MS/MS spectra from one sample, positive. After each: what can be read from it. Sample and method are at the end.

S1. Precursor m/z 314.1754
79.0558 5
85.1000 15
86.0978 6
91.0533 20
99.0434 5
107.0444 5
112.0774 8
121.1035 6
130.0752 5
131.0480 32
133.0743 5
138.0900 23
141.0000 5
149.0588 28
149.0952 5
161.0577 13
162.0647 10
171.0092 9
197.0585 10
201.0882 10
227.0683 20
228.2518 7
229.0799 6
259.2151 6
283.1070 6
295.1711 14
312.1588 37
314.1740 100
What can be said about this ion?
Best ion formula, uncertain: C19H24NO3+. Observed at 325 s.

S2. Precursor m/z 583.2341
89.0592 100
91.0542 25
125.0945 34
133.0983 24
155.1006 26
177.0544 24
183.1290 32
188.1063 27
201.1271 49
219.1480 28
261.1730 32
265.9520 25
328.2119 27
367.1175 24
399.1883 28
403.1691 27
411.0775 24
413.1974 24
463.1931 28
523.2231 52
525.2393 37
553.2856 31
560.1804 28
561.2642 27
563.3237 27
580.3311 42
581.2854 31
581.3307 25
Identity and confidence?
Best ion formula, uncertain: C26H40NaO13+. A better scan would help confirm this. Observed at 274 s.

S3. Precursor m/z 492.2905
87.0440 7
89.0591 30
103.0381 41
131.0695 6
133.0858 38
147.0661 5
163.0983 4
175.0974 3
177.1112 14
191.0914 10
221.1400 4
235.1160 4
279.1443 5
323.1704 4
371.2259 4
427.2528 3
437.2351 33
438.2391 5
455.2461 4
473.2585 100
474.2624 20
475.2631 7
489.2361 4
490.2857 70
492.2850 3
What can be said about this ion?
Low-mass fragments fit 103.0381 C4H7O3+, 89.0591 C4H9O2+, 87.0440 C4H7O2+. Possible markers: 89.0591 (polyethylene glycol unit). Observed at 172 s.

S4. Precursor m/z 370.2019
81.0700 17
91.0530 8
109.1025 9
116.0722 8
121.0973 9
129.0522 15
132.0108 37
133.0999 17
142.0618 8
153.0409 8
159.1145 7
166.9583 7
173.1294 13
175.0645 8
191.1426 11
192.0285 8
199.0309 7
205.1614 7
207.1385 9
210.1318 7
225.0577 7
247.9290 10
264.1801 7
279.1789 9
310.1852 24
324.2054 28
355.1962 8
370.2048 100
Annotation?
Low-mass fragments fit 81.0700 C6H9+. Observed at 286 s.

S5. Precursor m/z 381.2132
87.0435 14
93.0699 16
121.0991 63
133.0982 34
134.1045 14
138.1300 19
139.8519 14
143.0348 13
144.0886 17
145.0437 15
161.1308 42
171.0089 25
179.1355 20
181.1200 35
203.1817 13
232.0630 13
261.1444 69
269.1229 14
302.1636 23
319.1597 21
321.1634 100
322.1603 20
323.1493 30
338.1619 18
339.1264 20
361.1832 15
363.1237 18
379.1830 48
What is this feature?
Low-mass fragments fit 93.0699 C7H9+, 87.0435 C4H7O2+. Observed at 284 s.

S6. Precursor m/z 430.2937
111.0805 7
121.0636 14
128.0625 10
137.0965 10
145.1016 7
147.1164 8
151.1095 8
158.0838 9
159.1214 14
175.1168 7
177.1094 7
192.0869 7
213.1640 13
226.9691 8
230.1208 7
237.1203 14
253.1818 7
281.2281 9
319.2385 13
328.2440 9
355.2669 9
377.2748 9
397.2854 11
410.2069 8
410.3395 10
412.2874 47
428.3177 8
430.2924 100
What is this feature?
Ion formula C26H40NO4+; adduct and structure open. A better scan would help confirm this. Observed at 282 s.

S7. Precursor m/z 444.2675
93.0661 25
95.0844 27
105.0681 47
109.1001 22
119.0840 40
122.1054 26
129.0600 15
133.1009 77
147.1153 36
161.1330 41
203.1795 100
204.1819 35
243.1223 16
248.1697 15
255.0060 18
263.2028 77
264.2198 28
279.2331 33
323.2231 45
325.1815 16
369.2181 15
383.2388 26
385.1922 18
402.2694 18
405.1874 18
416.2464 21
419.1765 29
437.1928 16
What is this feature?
Neutral losses: C3H9N to 385.1922. Low-mass fragments fit 161.1330 C12H17+, 133.1009 C10H13+, 109.1001 C8H13+. Observed at 351 s.

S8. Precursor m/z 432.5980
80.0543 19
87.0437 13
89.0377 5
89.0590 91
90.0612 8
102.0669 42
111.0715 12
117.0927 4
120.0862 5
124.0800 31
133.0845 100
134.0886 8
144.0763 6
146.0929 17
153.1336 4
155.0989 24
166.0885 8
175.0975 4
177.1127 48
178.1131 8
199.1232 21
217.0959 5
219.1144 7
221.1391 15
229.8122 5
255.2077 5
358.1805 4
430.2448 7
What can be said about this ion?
Low-mass fragments fit 144.0763 C5H10N3O2+, 89.0590 C4H9O2+, 87.0437 C4H7O2+. Possible markers: 89.0590 (polyethylene glycol unit). Observed at 225 s.

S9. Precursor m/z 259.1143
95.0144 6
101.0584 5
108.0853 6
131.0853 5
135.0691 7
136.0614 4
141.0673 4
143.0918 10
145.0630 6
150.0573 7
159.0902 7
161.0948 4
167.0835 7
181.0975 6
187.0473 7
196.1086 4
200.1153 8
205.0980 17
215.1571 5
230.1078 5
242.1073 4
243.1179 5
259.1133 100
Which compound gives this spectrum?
Best ion formula, uncertain: C10H20NaO6+. This ion alone may not settle the call. Observed at 144 s.

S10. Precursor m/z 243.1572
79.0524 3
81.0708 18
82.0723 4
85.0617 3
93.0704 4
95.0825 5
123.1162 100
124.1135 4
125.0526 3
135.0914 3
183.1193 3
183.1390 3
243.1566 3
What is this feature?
Best ion formula, uncertain: C11H24NaO4+. Possibly formed in the source. Observed at 302 s.
Peak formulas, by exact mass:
  m/z 93.0704 C7H9+ loss of C4H15NaO4
  m/z 123.1162 C9H15+ loss of C2H9NaO4
  m/z 243.1566 C11H24NaO4+ precursor

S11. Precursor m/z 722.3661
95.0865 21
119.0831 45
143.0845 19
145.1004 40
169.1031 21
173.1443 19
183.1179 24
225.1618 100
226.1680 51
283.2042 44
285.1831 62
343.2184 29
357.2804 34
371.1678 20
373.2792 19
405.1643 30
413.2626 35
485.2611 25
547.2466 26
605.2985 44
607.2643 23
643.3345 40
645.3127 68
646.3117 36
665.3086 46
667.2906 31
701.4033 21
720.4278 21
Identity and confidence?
Low-mass fragments fit 145.1004 C11H13+, 143.0845 C11H11+. Observed at 329 s.

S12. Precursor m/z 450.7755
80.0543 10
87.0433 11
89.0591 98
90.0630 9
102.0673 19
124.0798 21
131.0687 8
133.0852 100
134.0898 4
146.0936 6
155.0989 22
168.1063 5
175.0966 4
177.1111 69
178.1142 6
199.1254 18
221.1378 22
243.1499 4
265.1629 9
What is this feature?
Low-mass fragments fit 89.0591 C4H9O2+, 87.0433 C4H7O2+. Possible markers: 89.0591 (polyethylene glycol unit). Observed at 205 s.

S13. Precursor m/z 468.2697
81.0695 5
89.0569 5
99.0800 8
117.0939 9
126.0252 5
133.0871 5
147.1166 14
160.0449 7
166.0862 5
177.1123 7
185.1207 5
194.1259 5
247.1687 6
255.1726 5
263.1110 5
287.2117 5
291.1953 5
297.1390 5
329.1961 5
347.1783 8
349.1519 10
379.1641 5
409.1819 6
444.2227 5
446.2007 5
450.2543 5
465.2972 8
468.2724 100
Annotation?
Best ion formula, uncertain: C26H39NNaO5+. This ion alone may not settle the call. Observed at 277 s.

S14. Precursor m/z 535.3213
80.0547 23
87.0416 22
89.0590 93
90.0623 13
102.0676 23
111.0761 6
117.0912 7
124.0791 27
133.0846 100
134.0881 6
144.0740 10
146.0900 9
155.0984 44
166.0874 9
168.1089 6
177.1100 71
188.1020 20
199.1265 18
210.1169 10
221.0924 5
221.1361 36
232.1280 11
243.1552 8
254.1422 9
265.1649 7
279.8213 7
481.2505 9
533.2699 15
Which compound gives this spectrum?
Low-mass fragments fit 117.0912 C6H13O2+, 89.0590 C4H9O2+. Possible markers: 89.0590 (polyethylene glycol unit). Observed at 235 s.

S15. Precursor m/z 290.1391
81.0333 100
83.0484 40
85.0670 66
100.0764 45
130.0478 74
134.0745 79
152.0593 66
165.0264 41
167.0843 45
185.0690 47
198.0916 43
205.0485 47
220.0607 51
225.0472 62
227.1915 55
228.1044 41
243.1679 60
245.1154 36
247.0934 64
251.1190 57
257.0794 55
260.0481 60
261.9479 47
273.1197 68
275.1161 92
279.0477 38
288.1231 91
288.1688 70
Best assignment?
Best ion formula, uncertain: C16H20NO4+. Observed at 122 s.

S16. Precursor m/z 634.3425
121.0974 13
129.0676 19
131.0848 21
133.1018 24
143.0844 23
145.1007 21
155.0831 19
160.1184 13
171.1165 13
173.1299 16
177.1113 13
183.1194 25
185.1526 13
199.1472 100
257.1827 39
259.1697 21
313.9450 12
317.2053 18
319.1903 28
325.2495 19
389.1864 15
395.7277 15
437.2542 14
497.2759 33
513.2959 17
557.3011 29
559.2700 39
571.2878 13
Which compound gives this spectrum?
Best ion formula, uncertain: C30H52NO13+. This ion alone may not settle the call. Observed at 322 s.
Peak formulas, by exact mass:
  m/z 131.0848 C10H11+
  m/z 133.1018 C10H13+
  m/z 143.0844 C11H11+
  m/z 145.1007 C11H13+
  m/z 171.1165 C13H15+
  m/z 177.1113 C8H17O4+
  m/z 185.1526 C11H21O2+
  m/z 199.1472 C15H19+
  m/z 259.1697 C17H23O2+
  m/z 319.1903 C19H27O4+
  m/z 437.2542 C24H37O7+ loss of C6H15NO6

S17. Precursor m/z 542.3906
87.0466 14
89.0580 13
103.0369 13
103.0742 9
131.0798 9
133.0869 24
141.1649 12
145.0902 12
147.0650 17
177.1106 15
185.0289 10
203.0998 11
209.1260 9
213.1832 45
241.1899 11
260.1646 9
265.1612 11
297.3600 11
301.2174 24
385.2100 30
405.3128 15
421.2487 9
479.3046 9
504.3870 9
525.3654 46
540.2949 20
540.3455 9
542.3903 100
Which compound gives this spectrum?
Best ion formula, uncertain: C26H56NO10+. A better scan would help confirm this. Observed at 358 s.

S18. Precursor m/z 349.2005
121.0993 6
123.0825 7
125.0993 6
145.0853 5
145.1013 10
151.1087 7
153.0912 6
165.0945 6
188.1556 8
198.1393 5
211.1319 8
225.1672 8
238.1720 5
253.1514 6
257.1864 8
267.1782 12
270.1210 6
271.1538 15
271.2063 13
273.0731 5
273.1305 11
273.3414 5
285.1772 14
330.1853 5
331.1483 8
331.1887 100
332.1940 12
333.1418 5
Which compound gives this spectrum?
Likely formula C20H28O5 ([M+H]+, ion C20H29O5+). Observed at 242 s.
Peak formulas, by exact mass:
  m/z 145.0853 C7H13O3+
  m/z 145.1013 C11H13+
  m/z 153.0912 C9H13O2+ loss of C11H16O3
  m/z 211.1319 C12H19O3+ loss of C8H10O2
  m/z 271.1538 C14H23O5+ loss of C6H6
  m/z 271.2063 C19H27O+ loss of CH2O4
  m/z 331.1887 C20H27O4+ loss of H2O

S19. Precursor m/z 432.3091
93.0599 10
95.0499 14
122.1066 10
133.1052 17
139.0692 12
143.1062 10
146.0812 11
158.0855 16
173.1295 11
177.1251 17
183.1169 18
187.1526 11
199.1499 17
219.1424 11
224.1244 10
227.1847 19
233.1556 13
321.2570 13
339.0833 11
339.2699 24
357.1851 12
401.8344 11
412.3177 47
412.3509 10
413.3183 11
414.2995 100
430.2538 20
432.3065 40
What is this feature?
Best ion formula, uncertain: C26H42NO4+. Observed at 272 s.

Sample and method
Organism or sample type: Homo sapiens
Acquired on: maXis impact HD
This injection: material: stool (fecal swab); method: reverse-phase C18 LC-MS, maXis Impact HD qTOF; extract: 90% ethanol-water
Dataset: American Gut Phase 1 - Metabolomics
Accession: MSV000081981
